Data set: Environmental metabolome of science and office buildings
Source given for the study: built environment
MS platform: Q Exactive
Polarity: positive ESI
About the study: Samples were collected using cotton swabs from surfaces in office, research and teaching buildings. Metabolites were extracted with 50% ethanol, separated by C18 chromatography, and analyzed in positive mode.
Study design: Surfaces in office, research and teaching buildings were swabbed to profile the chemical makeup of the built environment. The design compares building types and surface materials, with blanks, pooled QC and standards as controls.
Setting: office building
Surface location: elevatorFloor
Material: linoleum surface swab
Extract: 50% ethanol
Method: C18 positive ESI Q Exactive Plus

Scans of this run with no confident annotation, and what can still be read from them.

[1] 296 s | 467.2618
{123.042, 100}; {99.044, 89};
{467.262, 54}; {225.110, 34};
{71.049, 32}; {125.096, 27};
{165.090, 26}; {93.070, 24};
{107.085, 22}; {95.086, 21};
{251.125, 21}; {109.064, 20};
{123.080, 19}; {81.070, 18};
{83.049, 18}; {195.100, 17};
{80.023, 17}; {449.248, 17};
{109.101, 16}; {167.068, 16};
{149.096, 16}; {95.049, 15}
By mass alone: 149.096 C10H13O+, 125.096 C8H13O+, 123.080 C8H11O+, 109.101 C8H13+, 109.064 C7H9O+, 107.085 C8H11+, 99.044 C5H7O2+, 95.086 C7H11+, 95.049 C6H7O+, 93.070 C7H9+, 83.049 C5H7O+, 81.070 C6H9+, 71.049 C4H7O+. Formula candidates: C23H40NaO8+ (87% of fragment height). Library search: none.

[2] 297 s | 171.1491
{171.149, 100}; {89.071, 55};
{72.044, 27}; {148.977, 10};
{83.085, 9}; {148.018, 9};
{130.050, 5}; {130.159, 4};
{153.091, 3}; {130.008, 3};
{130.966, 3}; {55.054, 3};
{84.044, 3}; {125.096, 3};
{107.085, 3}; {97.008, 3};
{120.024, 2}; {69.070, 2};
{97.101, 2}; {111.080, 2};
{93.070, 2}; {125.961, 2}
Tentatively 3-Cyclohexyl-1,1-dimethylurea, CN(C)C(=O)NC1CCCCC1 (C9H18N2O, [M+H]+).
Peaks:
- 55.054 C4H7+
- 69.070 C5H9+
- 72.044 C3H6NO+ (loss of C6H13N)
- 83.085 C6H11+ (loss of C3H8N2O)
- 84.044 C4H6NO+ (loss of C5H13N)
- 89.071 C3H9N2O+ (loss of C6H10)
- 107.085 C8H11+ (loss of CH8N2O)
- 125.096 C8H13O+ (loss of CH6N2)
- 171.149 precursor
Structure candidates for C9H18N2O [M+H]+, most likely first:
- 3-Cyclohexyl-1,1-dimethylurea, CN(C)C(=O)NC1CCCCC1: 0.52
- other: 0.48

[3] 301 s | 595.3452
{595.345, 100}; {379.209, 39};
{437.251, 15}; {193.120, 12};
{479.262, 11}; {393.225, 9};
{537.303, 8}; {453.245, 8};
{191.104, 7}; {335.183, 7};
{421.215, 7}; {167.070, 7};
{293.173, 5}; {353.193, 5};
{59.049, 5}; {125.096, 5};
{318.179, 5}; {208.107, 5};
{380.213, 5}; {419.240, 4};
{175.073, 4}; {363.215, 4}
Likely formula C30H52O10 ([M+Na]+, ion C30H52NaO10+).
Peaks:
- 59.049 C3H7O+
- 125.096 C8H13O+
- 167.070 C9H11O3+
- 175.073 C9H12NaO2+
- 191.104 C10H16NaO2+
- 193.120 C10H18NaO2+
- 293.173 C15H26NaO4+
- 318.179 C17H27NaO4+•
- 335.183 C17H28NaO5+
- 353.193 C17H30NaO6+
- 363.215 C19H32NaO5+
- 379.209 C19H32NaO6+
- 419.240 C22H36NaO6+
- 437.251 C22H38NaO7+
- 453.245 C22H38NaO8+
- 479.262 C24H40NaO8+
- 537.303 C27H46NaO9+ (loss of C3H6O)
- 595.345 precursor

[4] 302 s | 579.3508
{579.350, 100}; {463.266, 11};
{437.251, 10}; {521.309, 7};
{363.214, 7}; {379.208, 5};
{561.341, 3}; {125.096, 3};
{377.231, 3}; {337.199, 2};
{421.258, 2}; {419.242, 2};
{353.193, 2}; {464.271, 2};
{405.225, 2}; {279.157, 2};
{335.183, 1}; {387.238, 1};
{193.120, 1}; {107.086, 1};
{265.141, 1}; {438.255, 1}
Mass differences fit H2O to 561.341. By mass alone: 125.096 C8H13O+, 107.086 C8H11+. Formula candidates: C30H52NaO9+ (92% of fragment height). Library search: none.

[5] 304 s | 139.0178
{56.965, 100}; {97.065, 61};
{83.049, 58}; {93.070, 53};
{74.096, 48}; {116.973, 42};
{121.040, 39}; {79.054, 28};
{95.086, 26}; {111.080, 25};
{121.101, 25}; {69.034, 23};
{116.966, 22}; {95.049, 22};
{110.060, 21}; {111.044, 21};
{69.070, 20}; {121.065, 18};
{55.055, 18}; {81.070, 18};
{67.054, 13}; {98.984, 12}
By mass alone: 55.055 C4H7+. No confident formula. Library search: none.

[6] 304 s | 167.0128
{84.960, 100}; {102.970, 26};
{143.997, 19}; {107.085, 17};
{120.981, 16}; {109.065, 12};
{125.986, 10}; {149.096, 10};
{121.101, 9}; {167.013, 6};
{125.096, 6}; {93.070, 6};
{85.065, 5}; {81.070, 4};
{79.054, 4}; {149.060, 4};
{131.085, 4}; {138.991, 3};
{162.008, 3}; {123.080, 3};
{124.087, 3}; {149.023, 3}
Likely calcium adduct ion: CaC5H7N2O2+.

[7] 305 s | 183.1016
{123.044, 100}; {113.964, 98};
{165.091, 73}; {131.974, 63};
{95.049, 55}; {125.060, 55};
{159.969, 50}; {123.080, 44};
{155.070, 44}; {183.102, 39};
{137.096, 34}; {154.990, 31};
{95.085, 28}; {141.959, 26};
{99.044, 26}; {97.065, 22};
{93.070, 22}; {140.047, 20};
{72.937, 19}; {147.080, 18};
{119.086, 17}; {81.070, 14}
Likely formula C10H14O3 ([M+H]+, ion C10H15O3+).
Peaks:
- 81.070 C6H9+
- 93.070 C7H9+ (loss of C3H6O3)
- 95.049 C6H7O+ (loss of C4H8O2)
- 95.085 C7H11+ (loss of C3H4O3)
- 97.065 C6H9O+ (loss of C4H6O2)
- 99.044 C5H7O2+ (loss of C5H8O)
- 119.086 C9H11+ (loss of CH2O2 + H2O)
- 123.044 C7H7O2+ (loss of C3H8O)
- 123.080 C8H11O+ (loss of C2H4O2)
- 125.060 C7H9O2+ (loss of C3H6O)
- 137.096 C9H13O+ (loss of CH2O2)
- 140.047 C7H8O3+•
- 147.080 C10H11O+ (loss of 2 H2O)
- 155.070 C8H11O3+ (loss of C2H4)
- 165.091 C10H13O2+ (loss of H2O)
- 183.102 precursor

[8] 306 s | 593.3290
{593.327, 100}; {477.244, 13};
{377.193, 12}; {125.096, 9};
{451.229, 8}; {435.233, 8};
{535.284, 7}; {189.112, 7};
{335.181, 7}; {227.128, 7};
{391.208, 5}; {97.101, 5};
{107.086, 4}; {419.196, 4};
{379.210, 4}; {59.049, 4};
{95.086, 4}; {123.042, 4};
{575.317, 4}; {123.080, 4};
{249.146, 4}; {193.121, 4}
Tentative composition C30H50NaO10+.
Peaks:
- 59.049 C3H7O+
- 95.086 C7H11+
- 97.101 C7H13+
- 107.086 C8H11+
- 123.042 C5H8NaO2+
- 123.080 C8H11O+
- 125.096 C8H13O+
- 189.112 C9H17O4+
- 193.121 C10H18NaO2+
- 227.128 C12H19O4+
- 249.146 C13H22NaO3+
- 377.193 C19H30NaO6+
- 379.210 C19H32NaO6+
- 391.208 C20H32NaO6+
- 451.229 C22H36NaO8+
- 575.317 C30H48NaO9+ (loss of H2O)
- 593.327 precursor

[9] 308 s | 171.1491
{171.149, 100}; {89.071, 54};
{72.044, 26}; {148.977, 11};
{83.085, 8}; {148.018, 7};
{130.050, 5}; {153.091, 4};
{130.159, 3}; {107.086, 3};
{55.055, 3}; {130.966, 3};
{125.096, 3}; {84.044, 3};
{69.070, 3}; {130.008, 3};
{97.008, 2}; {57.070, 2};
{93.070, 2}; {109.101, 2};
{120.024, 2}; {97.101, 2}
[M+H]+ of C9H18N2O; a weak lead is 3-Cyclohexyl-1,1-dimethylurea, CN(C)C(=O)NC1CCCCC1 or something close to it.
Peaks:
- 55.055 C4H7+
- 69.070 C5H9+
- 72.044 C3H6NO+ (loss of C6H13N)
- 83.085 C6H11+ (loss of C3H8N2O)
- 84.044 C4H6NO+ (loss of C5H13N)
- 89.071 C3H9N2O+ (loss of C6H10)
- 107.086 C8H11+ (loss of CH8N2O)
- 125.096 C8H13O+ (loss of CH6N2)
- 171.149 precursor
Structure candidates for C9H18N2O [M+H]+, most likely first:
- 3-Cyclohexyl-1,1-dimethylurea, CN(C)C(=O)NC1CCCCC1: 0.30
- other: 0.70

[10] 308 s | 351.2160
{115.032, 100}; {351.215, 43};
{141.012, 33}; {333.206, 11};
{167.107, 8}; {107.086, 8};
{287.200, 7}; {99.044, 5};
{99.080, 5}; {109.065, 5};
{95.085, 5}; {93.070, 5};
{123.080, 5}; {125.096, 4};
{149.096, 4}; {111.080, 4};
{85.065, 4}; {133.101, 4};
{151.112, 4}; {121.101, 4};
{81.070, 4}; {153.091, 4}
The ion is C20H31O5+. This scan alone may not settle the call. Some main peaks are unassigned, so the spectrum may be mixed.

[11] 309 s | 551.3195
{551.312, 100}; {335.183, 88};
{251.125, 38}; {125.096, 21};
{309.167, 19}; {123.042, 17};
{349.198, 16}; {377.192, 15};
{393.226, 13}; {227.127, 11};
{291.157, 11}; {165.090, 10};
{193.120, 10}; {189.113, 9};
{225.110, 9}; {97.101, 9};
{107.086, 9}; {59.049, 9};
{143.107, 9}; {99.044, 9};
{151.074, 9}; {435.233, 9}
By mass alone: 143.107 C8H15O2+, 125.096 C8H13O+, 107.086 C8H11+, 99.044 C5H7O2+, 97.101 C7H13+, 59.049 C3H7O+. No confident formula. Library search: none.

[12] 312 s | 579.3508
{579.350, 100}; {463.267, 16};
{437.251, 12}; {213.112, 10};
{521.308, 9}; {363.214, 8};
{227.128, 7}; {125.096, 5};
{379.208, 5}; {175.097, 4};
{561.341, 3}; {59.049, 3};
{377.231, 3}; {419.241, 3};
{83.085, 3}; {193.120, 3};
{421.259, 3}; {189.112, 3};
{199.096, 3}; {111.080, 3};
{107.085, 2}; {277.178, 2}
Mass differences fit H2O to 561.341. Formula candidates: C30H52NaO9+ (100% of fragment height). If right, neutral C30H52O9, [M+Na]+. Under C30H52NaO9+: fragments: 561.341 C30H50NaO8+, 521.308 C27H46NaO8+, 463.267 C24H40NaO7+, 437.251 C22H38NaO7+, 421.259 C24H37O6+, 419.241 C22H36NaO6+, 379.208 C19H32NaO6+, 377.231 C20H34NaO5+, 363.214 C19H32NaO5+, 277.178 C15H26NaO3+, 227.128 C12H19O4+, 213.112 C11H17O4+, 199.096 C10H15O4+, 193.120 C10H18NaO2+, 189.112 C9H17O4+, 175.097 C8H15O4+, 125.096 C8H13O+, 111.080 C7H11O+, 107.085 C8H11+, 83.085 C6H11+, 59.049 C3H7O+. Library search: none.

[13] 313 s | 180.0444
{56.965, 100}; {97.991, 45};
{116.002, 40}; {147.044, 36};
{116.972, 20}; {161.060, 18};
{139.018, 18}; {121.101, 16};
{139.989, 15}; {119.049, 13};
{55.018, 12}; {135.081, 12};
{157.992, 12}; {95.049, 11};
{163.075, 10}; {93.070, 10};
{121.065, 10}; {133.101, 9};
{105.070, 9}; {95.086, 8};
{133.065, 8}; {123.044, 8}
By mass alone: 105.070 C8H9+, 55.018 C3H3O+. No confident formula. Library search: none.

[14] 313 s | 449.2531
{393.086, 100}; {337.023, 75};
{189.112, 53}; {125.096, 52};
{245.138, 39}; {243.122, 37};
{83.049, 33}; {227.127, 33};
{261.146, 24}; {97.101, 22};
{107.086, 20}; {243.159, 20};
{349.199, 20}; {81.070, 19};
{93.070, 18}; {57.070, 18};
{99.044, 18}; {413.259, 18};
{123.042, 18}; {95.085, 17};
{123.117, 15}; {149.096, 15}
Tentative composition C20H42NaO7S+. The call may need more than this one scan.
Peaks:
- 57.070 C4H9+
- 81.070 C6H9+
- 83.049 C5H7O+
- 93.070 C7H9+
- 95.085 C7H11+
- 97.101 C7H13+
- 99.044 C5H7O2+
- 107.086 C8H11+
- 123.117 C9H15+
- 125.096 C8H13O+
- 149.096 C10H13O+
- 189.112 C9H17O4+
- 227.127 C12H19O4+
- 243.122 C12H19O5+
- 243.159 C13H23O4+
- 245.138 C12H21O5+
Structure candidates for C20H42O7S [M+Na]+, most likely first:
- 2-[2-(2-tetradecoxyethoxy)ethoxy]ethyl hydrogen sulfate, CCCCCCCCCCCCCCOCCOCCOCCOS(=O)(=O)O: 0.38
- other: 0.62

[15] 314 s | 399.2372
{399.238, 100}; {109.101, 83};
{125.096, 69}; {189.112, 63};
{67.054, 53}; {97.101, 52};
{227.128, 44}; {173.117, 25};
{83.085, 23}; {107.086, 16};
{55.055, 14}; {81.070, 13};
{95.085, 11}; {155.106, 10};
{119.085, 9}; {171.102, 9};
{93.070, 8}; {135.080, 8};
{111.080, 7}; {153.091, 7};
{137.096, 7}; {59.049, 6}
Likely formula C21H34O7 ([M+H]+, ion C21H35O7+).
Peaks:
- 55.055 C4H7+
- 59.049 C3H7O+
- 67.054 C5H7+
- 81.070 C6H9+
- 83.085 C6H11+
- 93.070 C7H9+
- 95.085 C7H11+
- 97.101 C7H13+
- 107.086 C8H11+
- 109.101 C8H13+
- 111.080 C7H11O+
- 119.085 C9H11+
- 125.096 C8H13O+
- 135.080 C9H11O+
- 137.096 C9H13O+
- 153.091 C9H13O2+
- 155.106 C9H15O2+
- 171.102 C9H15O3+
- 173.117 C9H17O3+
- 189.112 C9H17O4+
- 227.128 C12H19O4+
- 399.238 precursor

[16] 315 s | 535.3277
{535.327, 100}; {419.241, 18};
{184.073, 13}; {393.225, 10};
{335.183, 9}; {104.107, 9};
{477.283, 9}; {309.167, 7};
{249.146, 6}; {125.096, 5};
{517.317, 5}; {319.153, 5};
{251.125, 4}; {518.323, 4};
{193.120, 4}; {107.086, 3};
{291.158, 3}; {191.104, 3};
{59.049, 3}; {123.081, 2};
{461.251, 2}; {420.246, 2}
Mass differences fit H2O to 517.317. By mass alone: 125.096 C8H13O+, 123.081 C8H11O+, 107.086 C8H11+, 104.107 C5H14NO+, 59.049 C3H7O+. Possible markers: 104.107 (choline). No confident formula. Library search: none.

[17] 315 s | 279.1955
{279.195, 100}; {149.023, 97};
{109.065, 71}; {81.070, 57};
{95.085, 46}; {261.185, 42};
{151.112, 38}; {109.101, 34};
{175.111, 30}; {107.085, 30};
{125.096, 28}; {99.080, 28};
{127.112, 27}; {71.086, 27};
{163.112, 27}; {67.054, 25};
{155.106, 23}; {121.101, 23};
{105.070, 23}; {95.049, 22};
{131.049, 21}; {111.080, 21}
The ion is C17H27O3+.
Peaks:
- 67.054 C5H7+
- 71.086 C5H11+
- 81.070 C6H9+
- 95.049 C6H7O+
- 95.085 C7H11+
- 99.080 C6H11O+
- 105.070 C8H9+
- 107.085 C8H11+
- 109.065 C7H9O+
- 109.101 C8H13+
- 111.080 C7H11O+
- 121.101 C9H13+
- 125.096 C8H13O+
- 127.112 C8H15O+
- 131.049 C9H7O+
- 151.112 C10H15O+
- 155.106 C9H15O2+
- 163.112 C11H15O+
- 175.111 C12H15O+
- 261.185 C17H25O2+ (loss of H2O)
- 279.195 precursor

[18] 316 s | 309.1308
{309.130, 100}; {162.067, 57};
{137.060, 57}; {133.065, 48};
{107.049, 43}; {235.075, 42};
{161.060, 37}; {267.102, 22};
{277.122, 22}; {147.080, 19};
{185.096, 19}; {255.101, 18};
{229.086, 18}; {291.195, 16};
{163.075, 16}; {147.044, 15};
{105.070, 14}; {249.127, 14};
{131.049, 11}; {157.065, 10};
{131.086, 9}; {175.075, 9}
Tentatively C=C(C)C(=O)OCCOCCOCCOC(=O)C(=C)C (C14H22O6, [M+Na]+). This ion alone may not settle the call.
Peaks:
- 105.070 C8H9+
- 107.049 C7H7O+
- 131.049 C9H7O+
- 131.086 C10H11+
- 133.065 C9H9O+
- 137.060 C8H9O2+
- 147.044 C9H7O2+
- 147.080 C10H11O+
- 157.065 C11H9O+
- 161.060 C10H9O2+
- 162.067 C10H10O2+•
- 163.075 C10H11O2+
- 175.075 C11H11O2+
- 185.096 C13H13O+
- 309.130 precursor

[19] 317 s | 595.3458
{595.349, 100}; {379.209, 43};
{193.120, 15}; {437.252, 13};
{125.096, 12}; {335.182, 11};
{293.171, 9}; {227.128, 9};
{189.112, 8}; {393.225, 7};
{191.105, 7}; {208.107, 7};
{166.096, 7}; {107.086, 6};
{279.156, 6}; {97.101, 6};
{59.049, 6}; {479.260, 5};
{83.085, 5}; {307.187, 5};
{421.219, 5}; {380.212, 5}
By mass alone: 125.096 C8H13O+, 107.086 C8H11+, 97.101 C7H13+, 83.085 C6H11+, 59.049 C3H7O+. Formula candidates: C30H52NaO10+ (100% of fragment height). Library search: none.

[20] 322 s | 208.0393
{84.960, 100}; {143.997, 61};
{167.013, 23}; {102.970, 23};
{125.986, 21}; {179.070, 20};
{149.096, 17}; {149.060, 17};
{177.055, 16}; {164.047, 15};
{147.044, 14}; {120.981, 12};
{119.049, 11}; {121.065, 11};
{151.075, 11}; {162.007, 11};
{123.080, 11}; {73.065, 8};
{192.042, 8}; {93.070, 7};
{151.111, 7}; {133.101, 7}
Likely calcium adduct ion: CaC7H10N3O2+. This scan alone may not settle the call.

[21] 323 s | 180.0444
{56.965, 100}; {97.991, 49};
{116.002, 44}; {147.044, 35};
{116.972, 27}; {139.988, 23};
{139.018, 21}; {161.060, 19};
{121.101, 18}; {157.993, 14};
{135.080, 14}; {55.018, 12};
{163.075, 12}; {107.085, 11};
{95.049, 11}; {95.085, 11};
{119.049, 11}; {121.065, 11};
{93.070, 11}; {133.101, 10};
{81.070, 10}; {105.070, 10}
By mass alone: 105.070 C8H9+, 55.018 C3H3O+. No confident formula. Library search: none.

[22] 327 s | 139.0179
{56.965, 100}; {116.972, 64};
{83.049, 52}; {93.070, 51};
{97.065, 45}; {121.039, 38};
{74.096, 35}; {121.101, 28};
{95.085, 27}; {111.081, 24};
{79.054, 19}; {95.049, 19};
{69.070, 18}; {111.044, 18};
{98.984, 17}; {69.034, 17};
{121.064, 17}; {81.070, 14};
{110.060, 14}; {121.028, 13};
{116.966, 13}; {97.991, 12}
No confident formula. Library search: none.
